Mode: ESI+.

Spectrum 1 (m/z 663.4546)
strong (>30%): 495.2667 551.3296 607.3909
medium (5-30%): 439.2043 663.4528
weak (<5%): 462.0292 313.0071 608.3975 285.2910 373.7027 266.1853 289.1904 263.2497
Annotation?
Likely Tris(2,4-di-tert-butylphenyl)phosphate, CC(C)(C)c1ccc(OP(=O)(Oc2ccc(C(C)(C)C)cc2C(C)(C)C)Oc2ccc(C(C)(C)C)cc2C(C)(C)C)c(C(C)(C)C)c1 (C42H63O4P, [M+H]+). Class: Organic phosphoric acids and derivatives.
Candidates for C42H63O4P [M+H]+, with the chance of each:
  80% Tris(2,4-di-tert-butylphenyl)phosphate, CC(C)(C)c1ccc(OP(=O)(Oc2ccc(C(C)(C)C)cc2C(C)(C)C)Oc2ccc(C(C)(C)C)cc2C(C)(C)C)c(C(C)(C)C)c1
  4% tris(3,5-ditert-butylphenyl) phosphate, CC(C)(C)c1cc(OP(=O)(Oc2cc(C(C)(C)C)cc(C(C)(C)C)c2)Oc2cc(C(C)(C)C)cc(C(C)(C)C)c2)cc(C(C)(C)C)c1
  16% something else
Annotated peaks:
  m/z 439.2043 C26H32O4P+
  m/z 495.2667 C30H40O4P+ loss of C12H24
  m/z 551.3296 C34H48O4P+ loss of C8H16
  m/z 607.3909 C38H56O4P+ loss of C4H8
  m/z 663.4528 C42H64O4P+ precursor

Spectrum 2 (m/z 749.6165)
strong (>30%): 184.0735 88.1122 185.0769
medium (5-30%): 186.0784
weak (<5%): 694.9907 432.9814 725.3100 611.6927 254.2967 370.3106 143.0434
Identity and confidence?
Tentative composition C41H86N2O7P+. This ion alone may not settle the call.
Annotated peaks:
  m/z 88.1122 C5H14N+
  m/z 184.0735 C5H15NO4P+
  m/z 370.3106 C25H40NO+

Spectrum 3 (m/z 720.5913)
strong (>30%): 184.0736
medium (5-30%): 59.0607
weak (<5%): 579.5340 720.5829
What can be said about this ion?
Probably PC O-32:0, C40H82NO7P, as [M+H]+.
Annotated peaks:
  m/z 184.0736 C5H15NO4P+
  m/z 720.5829 C40H83NO7P+ precursor

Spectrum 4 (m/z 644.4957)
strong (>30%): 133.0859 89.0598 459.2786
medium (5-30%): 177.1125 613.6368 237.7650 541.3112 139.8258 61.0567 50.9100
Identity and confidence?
Ion C32H70NO11+, likely [M+NH4]+ of C32H66O11; structure open. Class: Organooxygen compounds.
Candidates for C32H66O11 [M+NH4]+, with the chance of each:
  37% CCCCCCCCCCCCOCCOCCOCCOCCOCCOCCOCCOCCOCCOCCO
  6% CC(C)CC(C)CC(CC(C)C)OCCOCCOCCOCCOCCOCCOCCOCCOCCOCCO
  4% CCCCCCCCCCC(C)OCCOCCOCCOCCOCCOCCOCCOCCOCCOCCO (in silico)
  53% something else
Annotated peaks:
  m/z 89.0598 C4H9O2+
  m/z 133.0859 C6H13O3+
  m/z 177.1125 C8H17O4+

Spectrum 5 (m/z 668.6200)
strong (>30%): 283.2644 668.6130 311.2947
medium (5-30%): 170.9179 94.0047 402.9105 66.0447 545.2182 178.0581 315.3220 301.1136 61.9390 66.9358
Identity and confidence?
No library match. Candidate ion formulas, none certain: C41H82NO5+ (42% of fragment height). Assuming C41H82NO5+: main product ions: 311.2947 C20H39O2+, 283.2644 C18H35O2+.

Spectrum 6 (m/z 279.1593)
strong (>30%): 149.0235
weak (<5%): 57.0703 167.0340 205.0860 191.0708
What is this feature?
[M+H]+ of C16H22O4; best candidate, uncertain: MEHP, CCCCC(CC)COC(=O)c1ccccc1C(=O)O. Class: Benzene and substituted derivatives.
Candidates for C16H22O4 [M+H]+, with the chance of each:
  66% MEHP, CCCCC(CC)COC(=O)c1ccccc1C(=O)O
  4% Octyl hydrogen phthalate, CCCCCCCCOC(=O)c1ccccc1C(=O)O
  30% something else
Annotated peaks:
  m/z 57.0703 C4H9+
  m/z 149.0235 C8H5O3+ loss of C8H18O

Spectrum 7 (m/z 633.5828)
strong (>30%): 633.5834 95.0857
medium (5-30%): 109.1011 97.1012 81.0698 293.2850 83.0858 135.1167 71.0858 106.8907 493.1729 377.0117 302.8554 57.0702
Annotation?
Tentative composition C41H77O4+. Class: Glycerolipids.
Annotated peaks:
  m/z 57.0702 C4H9+
  m/z 71.0858 C5H11+
  m/z 81.0698 C6H9+
  m/z 83.0858 C6H11+
  m/z 95.0857 C7H11+
  m/z 97.1012 C7H13+
  m/z 109.1011 C8H13+
  m/z 135.1167 C10H15+
  m/z 293.2850 C20H37O+
  m/z 633.5834 C41H77O4+ precursor

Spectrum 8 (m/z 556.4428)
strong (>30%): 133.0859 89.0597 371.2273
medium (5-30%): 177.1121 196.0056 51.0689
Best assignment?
[M+NH4]+ of C28H58O9; probably Octaethylene glycol monododecyl ether, CCCCCCCCCCCCOCCOCCOCCOCCOCCOCCOCCOCCO or a near isomer. Class: Organooxygen compounds.
Candidates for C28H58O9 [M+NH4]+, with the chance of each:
  75% Octaethylene glycol monododecyl ether, CCCCCCCCCCCCOCCOCCOCCOCCOCCOCCOCCOCCO
  25% something else
Annotated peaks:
  m/z 89.0597 C4H9O2+
  m/z 133.0859 C6H13O3+
  m/z 177.1121 C8H17O4+
  m/z 371.2273 C16H35O9+ loss of C12H27N

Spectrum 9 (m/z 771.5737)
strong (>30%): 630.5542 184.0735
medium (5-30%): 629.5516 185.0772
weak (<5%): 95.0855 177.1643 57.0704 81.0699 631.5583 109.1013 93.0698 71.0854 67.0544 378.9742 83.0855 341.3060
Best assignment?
Ion formula C43H81NO8P+; adduct and structure open. What was isolated is the M+1 isotope of that ion.

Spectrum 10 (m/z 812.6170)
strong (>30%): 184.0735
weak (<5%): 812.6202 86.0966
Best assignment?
Ion C46H87NO8P+, likely [M+H]+ of C46H86NO8P; structure open. Class: Glycerophospholipids.
Annotated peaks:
  m/z 184.0735 C5H15NO4P+
  m/z 812.6202 C46H87NO8P+ precursor

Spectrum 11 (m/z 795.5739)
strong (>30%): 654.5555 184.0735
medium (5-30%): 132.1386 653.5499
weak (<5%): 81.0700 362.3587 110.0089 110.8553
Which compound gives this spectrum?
Ion formula C45H81NO8P+; adduct and structure open. What was isolated is the M+1 isotope of that ion.

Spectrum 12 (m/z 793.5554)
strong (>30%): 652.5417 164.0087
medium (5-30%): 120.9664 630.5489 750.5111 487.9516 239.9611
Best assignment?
Probably PE 38:3, C43H80NO8P, as [M+Na]+. What was isolated is the M+1 isotope of that ion.

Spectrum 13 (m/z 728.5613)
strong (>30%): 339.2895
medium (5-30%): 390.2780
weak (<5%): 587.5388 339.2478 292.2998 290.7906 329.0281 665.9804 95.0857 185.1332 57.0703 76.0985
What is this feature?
A weak lead: PE O-36:3, C41H78NO7P, [M+H]+.
Annotated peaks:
  m/z 339.2895 C21H39O3+
  m/z 390.2780 C20H41NO4P+
  m/z 587.5388 C39H71O3+ loss of C2H8NO4P

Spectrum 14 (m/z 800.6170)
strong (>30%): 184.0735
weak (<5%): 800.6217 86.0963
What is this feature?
Tentative composition C45H87NO8P+. Class: Glycerophospholipids.
Annotated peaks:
  m/z 184.0735 C5H15NO4P+
  m/z 800.6217 C45H87NO8P+ precursor

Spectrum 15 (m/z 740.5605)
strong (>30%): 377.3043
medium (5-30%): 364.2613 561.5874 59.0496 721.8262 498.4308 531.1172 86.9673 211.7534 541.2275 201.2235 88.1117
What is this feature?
Tentative composition C42H79NO7P+. Class: Glycerophospholipids.
Annotated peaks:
  m/z 59.0496 C3H7O+
  m/z 88.1117 C5H14N+
  m/z 364.2613 C18H39NO4P+
  m/z 377.3043 C24H41O3+
  m/z 498.4308 C33H56NO2+

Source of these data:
Organism: Homo sapiens
Instrument: Thermo Q Exactive Orbitrap
Study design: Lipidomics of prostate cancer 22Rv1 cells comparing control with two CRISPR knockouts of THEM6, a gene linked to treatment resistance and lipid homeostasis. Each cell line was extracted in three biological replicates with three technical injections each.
This injection: material: prostate cancer cells; genotype: THEM6 knockout 2 (CRISPR); strain: 22Rv1; extract: butanol-methanol 1:1; chromatography: Reversed phase; Acquity CSH C18 (100 x 2.1mm, 1.7um)
Data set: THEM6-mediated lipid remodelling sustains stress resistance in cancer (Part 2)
